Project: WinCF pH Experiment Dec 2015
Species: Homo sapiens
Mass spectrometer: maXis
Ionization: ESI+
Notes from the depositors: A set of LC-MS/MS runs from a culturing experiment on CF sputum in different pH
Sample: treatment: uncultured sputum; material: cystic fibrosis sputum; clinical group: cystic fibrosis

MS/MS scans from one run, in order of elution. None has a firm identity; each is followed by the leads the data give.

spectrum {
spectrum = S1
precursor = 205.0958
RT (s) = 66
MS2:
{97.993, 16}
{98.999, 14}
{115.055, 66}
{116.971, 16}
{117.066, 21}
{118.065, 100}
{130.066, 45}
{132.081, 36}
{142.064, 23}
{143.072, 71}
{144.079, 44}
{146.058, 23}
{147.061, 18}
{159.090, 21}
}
[M+H]+ of C11H12N2O2; best candidate, uncertain: Tryptophan, NC(Cc1c[nH]c2ccccc12)C(=O)O. Likely class: Indoles and derivatives. This scan alone may not settle the call.
Peak formulas, by exact mass: 159.090 C10H11N2+ (loss of CH2O2); 143.072 C10H9N+•; 142.064 C10H8N+ (loss of CH5NO2); 132.081 C9H10N+ (loss of C2H3NO2); 130.066 C9H8N+ (loss of C2H5NO2); 118.065 C8H8N+ (loss of C3H5NO2); 117.066 C4H9N2O2+ (loss of C7H4)
Ranked candidates for C11H12N2O2 [M+H]+: 67% Tryptophan, NC(Cc1c[nH]c2ccccc12)C(=O)O; 33% not listed

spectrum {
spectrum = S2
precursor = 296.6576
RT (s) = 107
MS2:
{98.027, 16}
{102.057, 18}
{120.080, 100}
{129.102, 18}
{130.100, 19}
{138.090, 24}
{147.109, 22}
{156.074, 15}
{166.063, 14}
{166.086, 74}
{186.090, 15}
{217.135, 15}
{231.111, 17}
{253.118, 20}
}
No annotation.

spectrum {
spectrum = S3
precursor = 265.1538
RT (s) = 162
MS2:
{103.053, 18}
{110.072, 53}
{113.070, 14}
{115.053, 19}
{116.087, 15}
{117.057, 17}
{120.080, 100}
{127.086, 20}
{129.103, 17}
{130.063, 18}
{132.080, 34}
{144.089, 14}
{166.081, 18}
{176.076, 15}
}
C14H21N2O3+; most likely C14H20N2O3 as [M+H]+. No structure assigned. This scan alone may not settle the call.
Peak formulas, by exact mass: 132.080 C9H10N+; 127.086 C6H11N2O+; 120.080 C8H10N+; 117.057 C8H7N+•; 115.053 C9H7+; 113.070 C5H9N2O+; 103.053 C8H7+
Ranked candidates for C14H20N2O3 [M+H]+: 15% Phenylalanylvaline, CC(C)C(NC(=O)C(N)Cc1ccccc1)C(=O)O; 85% not listed

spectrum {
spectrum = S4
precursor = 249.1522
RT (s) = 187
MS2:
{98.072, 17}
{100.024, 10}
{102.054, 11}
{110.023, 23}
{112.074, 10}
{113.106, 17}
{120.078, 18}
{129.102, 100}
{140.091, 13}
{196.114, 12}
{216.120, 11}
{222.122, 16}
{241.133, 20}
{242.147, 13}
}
No confident match or formula.

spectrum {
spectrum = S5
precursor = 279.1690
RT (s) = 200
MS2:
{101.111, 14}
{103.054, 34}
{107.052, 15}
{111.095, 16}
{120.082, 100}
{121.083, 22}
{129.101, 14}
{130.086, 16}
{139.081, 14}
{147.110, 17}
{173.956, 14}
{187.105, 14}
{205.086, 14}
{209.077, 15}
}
C15H23N2O3+; most likely C15H22N2O3 as [M+H]+. No structure assigned.

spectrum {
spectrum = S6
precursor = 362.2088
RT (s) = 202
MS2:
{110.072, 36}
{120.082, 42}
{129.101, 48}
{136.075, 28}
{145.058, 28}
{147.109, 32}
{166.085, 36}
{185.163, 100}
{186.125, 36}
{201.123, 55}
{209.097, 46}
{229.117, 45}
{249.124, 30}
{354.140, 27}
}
No confident match or formula.

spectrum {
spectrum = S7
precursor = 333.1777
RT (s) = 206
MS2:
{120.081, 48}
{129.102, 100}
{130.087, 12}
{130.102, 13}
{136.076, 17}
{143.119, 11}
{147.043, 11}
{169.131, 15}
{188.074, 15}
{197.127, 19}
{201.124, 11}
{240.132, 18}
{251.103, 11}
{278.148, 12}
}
Fragments with one fitting formula: 136.076 C8H10NO+, 120.081 C8H10N+.

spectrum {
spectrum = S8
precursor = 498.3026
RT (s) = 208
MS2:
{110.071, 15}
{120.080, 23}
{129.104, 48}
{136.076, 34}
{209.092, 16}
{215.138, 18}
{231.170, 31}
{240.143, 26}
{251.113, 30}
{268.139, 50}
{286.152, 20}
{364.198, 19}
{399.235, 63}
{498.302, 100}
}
C22H40N7O6+; most likely C22H39N7O6 as [M+H]+. No structure assigned.
Peak formulas, by exact mass: 498.302 precursor; 399.235 C17H31N6O5+ (loss of C5H9NO); 286.152 C13H22N2O5+•; 268.139 C11H18N5O3+; 251.113 C11H15N4O3+; 231.170 C11H23N2O3+; 215.138 C10H19N2O3+; 209.092 C10H13N2O3+; 136.076 C8H10NO+; 120.080 C8H10N+; 110.071 C5H8N3+
Ranked candidates for C22H39N7O6 [M+H]+: 12% CC(C)CC(NC(=O)C(CCCNC(=N)N)NC(=O)C1CCC(=O)N1)C(=O)NC(C(=O)O)C(C)C (in silico); 5% CCC(C)C(NC(=O)C(CCCNC(=N)N)NC(=O)C1CCC(=O)N1)C(=O)NC(C(=O)O)C(C)C (in silico); 83% not listed

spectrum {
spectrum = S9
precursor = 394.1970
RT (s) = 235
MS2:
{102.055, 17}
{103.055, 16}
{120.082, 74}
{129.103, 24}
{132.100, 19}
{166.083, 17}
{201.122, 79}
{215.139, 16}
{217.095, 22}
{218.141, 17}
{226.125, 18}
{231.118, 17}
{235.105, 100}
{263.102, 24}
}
C19H28N3O6+; most likely C19H27N3O6 as [M+H]+. No structure assigned. This scan alone may not settle the call.
Peak formulas, by exact mass: 263.102 C13H15N2O4+; 235.105 C12H15N2O3+; 218.141 C13H18N2O+•; 217.095 C12H13N2O2+; 215.139 C10H19N2O3+; 201.122 C9H17N2O3+; 103.055 C8H7+; 102.055 C4H8NO2+
Ranked candidates for C19H27N3O6 [M+H]+: 21% Asp-Leu-Phe, CC(C)CC(NC(=O)C(N)CC(=O)O)C(=O)NC(Cc1ccccc1)C(=O)O; 4% Asp-Ile-Phe, CCC(C)C(NC(=O)C(N)CC(=O)O)C(=O)NC(Cc1ccccc1)C(=O)O; 3% Glu-Val-Phe, CC(C)C(NC(=O)C(N)CCC(=O)O)C(=O)NC(Cc1ccccc1)C(=O)O; 3% Leu-Asp-Phe, CC(C)CC(N)C(=O)NC(CC(=O)O)C(=O)NC(Cc1ccccc1)C(=O)O; 69% not listed

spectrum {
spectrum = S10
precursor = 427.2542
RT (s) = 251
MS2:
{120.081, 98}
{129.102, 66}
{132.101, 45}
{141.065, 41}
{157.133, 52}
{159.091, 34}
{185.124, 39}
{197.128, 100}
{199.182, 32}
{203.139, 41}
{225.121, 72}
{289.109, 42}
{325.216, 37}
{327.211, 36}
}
Fragments with one fitting formula: 159.091 C10H11N2+, 120.081 C8H10N+.

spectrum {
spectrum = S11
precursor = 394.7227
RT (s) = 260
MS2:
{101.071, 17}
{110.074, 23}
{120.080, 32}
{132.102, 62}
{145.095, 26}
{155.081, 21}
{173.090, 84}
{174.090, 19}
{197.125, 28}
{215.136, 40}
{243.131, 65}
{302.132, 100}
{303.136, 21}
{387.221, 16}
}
Fragments with one fitting formula: 132.102 C6H14NO2+, 120.080 C8H10N+, 101.071 C4H9N2O+.

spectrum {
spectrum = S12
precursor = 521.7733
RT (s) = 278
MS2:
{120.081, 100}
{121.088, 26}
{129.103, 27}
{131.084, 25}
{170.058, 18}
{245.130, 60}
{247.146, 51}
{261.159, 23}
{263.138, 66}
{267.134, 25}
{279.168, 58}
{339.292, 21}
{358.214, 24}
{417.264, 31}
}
Fragments with one fitting formula: 129.103 C6H13N2O+, 120.081 C8H10N+.

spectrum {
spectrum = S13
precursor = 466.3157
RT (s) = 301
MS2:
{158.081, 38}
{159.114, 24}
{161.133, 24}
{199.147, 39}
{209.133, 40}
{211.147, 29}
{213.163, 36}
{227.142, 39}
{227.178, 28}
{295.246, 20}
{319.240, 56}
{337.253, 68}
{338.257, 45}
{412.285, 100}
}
Likely glycocholic acid, CC(CCC(=O)NCC(=O)O)C1CCC2C3C(O)CC4CC(O)CCC4(C)C3CC(O)C12C (C26H43NO6, [M+H]+).
Peak formulas, by exact mass: 412.285 C26H38NO3+ (loss of 3 H2O); 338.257 C24H34O+•; 337.253 C24H33O+; 319.240 C24H31+; 227.178 C17H23+; 227.142 C16H19O+; 213.163 C16H21+; 211.147 C16H19+; 209.133 C16H17+; 199.147 C15H19+; 158.081 C7H12NO3+ from *C(C)CCC(=O)NCC(=O)O
Ranked candidates for C26H43NO6 [M+H]+: 77% glycocholic acid, CC(CCC(=O)NCC(=O)O)C1CCC2C3C(O)CC4CC(O)CCC4(C)C3CC(O)C12C; 8% CC(CCC(=O)NCC(=O)O)C1CCC2C3(O)CCC4CC(O)CCC4(C)C3CC(O)C12C; 15% not listed

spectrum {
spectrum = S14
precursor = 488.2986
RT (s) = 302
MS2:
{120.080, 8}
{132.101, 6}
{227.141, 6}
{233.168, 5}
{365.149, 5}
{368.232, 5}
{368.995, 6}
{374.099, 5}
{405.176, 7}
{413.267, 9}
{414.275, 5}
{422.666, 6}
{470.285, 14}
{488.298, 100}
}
Tentative composition C26H43NNaO6+. This scan alone may not settle the call.

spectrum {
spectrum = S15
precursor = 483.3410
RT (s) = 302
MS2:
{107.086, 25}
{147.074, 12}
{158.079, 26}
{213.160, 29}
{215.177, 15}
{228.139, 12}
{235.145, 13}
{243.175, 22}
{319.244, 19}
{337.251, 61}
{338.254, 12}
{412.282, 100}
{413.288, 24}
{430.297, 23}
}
Likely glycocholic acid, CC(CCC(=O)NCC(=O)O)C1CCC2C3C(O)CC4CC(O)CCC4(C)C3CC(O)C12C or a close isomer (C26H43NO6, [M+NH4]+).
Peak formulas, by exact mass: 412.282 C26H38NO3+ (loss of H9NO3); 337.251 C24H33O+; 243.175 C17H23O+; 213.160 C11H21N2O2+; 158.079 C7H12NO3+; 107.086 C8H11+

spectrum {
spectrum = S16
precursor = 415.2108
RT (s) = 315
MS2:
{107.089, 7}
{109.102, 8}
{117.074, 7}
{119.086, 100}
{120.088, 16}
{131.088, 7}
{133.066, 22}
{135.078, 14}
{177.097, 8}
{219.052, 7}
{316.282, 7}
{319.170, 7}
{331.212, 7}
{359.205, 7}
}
Composition C24H31O6+; not identified further. This scan alone may not settle the call.

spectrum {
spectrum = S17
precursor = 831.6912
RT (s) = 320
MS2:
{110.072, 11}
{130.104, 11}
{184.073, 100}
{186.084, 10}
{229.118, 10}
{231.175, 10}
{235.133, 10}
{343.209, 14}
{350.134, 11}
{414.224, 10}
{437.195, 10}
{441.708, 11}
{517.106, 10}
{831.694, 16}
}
A weak lead: SM 42:0;O4, C47H97N2O8P, [M+H-H2O]+.
Peak formulas, by exact mass: 831.694 precursor; 350.134 C14H25NO7P+; 235.133 C14H19O3+; 231.175 C16H23O+

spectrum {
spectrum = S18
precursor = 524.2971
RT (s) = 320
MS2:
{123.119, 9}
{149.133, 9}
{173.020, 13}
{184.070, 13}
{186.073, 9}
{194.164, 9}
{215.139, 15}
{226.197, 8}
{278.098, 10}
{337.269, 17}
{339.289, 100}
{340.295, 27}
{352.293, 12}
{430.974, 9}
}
Likely the lipid LPS 18:1 (C24H46NO9P, [M+H]+).
Peak formulas, by exact mass: 339.289 C21H39O3+; 278.098 C7H21NO8P+; 173.020 C3H10O6P+; 149.133 C11H17+

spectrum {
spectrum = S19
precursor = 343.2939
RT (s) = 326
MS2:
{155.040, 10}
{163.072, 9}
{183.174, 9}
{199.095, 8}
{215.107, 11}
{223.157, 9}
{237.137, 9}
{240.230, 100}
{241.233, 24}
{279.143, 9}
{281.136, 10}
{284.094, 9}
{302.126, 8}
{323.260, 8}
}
Tentative composition C19H39N2O3+.
Peak formulas, by exact mass: 240.230 C15H30NO+; 183.174 C12H23O+

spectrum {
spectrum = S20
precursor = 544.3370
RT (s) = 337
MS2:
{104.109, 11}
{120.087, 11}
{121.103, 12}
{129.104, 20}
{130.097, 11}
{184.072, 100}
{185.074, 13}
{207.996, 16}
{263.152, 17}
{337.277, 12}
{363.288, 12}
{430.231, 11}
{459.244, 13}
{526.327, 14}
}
C28H51NO7P+; most likely C28H50NO7P as [M+H]+. No structure assigned.
Peak formulas, by exact mass: 526.327 C28H49NO6P+ (loss of H2O); 430.231 C21H37NO6P+; 363.288 C23H39O3+; 263.152 C15H21NO3+•

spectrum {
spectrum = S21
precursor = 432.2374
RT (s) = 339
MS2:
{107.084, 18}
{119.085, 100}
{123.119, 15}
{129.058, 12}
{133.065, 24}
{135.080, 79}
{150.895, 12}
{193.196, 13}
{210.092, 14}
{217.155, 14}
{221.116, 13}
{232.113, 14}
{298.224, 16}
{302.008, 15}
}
Tentative composition C24H34NO6+. This scan alone may not settle the call.

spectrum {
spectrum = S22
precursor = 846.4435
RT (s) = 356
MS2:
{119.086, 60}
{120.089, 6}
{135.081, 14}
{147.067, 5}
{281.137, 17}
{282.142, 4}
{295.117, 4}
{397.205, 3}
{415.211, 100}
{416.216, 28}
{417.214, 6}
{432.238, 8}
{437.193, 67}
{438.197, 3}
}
Tentative composition C48H64NO12+. This ion alone may not settle the call.
Peak formulas, by exact mass: 437.193 C26H29O6+; 432.238 C24H34NO6+; 415.211 C24H31O6+; 281.137 C15H21O5+; 135.081 C9H11O+; 119.086 C9H11+

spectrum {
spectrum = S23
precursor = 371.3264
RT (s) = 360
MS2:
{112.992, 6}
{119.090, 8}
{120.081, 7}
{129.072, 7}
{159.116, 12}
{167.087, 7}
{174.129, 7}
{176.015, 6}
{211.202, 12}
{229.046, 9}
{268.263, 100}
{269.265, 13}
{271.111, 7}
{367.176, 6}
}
Tentative composition C21H43N2O3+. This scan alone may not settle the call.
Peak formulas, by exact mass: 268.263 C17H34NO+; 159.116 C12H15+; 120.081 C8H10N+

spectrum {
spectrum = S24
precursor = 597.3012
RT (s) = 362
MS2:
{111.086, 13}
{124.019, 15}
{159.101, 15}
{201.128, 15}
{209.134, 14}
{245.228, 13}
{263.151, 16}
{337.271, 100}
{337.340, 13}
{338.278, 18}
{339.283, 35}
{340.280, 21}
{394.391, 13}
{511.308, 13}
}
Tentative composition C27H50O12P+. This scan alone may not settle the call.

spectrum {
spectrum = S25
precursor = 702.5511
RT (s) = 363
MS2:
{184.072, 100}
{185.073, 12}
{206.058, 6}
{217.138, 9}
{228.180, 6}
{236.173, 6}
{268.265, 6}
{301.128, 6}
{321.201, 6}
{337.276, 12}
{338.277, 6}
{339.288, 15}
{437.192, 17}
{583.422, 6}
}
Likely the lipid SM 33:3;O2 (C38H73N2O6P, [M+NH4]+).
Peak formulas, by exact mass: 339.288 C21H39O3+; 338.277 C19H36N3O2+; 301.128 C13H22N2O4P+; 236.173 C13H22N3O+; 206.058 C7H13NO4P+

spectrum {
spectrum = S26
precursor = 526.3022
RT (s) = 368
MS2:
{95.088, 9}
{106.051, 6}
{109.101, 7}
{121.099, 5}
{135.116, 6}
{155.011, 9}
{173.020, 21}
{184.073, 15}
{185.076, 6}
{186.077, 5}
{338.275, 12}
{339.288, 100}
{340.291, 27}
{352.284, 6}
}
Fragments with one fitting formula: 135.116 C10H15+, 109.101 C8H13+.

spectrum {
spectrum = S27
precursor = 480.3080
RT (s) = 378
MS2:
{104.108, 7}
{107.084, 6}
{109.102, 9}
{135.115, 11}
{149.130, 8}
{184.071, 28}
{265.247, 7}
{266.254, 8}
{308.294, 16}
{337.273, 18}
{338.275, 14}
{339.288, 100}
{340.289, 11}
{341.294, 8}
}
Tentative composition C23H47NO7P+.
Peak formulas, by exact mass: 339.288 C21H39O3+; 337.273 C21H37O3+; 308.294 C20H38NO+; 135.115 C10H15+; 107.084 C8H11+

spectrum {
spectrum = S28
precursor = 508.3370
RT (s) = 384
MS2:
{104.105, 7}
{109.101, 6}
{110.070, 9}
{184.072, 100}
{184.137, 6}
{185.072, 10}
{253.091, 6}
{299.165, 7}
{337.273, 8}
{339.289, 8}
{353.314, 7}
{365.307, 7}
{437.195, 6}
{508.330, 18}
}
Likely the lipid LPC 17:1 (C25H50NO7P, [M+H]+).
Peak formulas, by exact mass: 339.289 C21H39O3+; 337.273 C21H37O3+; 109.101 C8H13+

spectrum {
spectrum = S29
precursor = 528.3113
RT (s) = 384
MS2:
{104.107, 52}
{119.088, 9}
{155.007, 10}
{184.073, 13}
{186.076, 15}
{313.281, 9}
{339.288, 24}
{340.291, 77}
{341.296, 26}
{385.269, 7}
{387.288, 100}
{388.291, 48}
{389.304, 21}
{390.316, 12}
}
Fragments with one fitting formula: 104.107 C5H14NO+.
